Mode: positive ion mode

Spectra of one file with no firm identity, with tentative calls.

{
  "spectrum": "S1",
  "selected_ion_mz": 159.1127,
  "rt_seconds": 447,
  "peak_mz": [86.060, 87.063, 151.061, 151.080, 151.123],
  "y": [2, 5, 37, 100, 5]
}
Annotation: Best ion formula, uncertain: C7H15N2O2+. Much of the strong signal is not assigned to this ion.

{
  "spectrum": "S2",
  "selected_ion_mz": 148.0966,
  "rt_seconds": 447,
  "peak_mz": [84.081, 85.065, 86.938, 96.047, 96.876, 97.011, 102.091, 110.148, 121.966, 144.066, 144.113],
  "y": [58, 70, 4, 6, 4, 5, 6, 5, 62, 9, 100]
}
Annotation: Ion formula C6H14NO3+; adduct and structure open. Much of the strong signal is not assigned to this ion.

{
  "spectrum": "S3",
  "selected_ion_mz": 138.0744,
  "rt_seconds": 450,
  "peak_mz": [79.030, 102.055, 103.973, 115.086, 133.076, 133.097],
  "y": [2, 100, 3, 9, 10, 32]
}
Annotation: Small ions: 115.086 C5H11N2O+. No formula scored well. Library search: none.
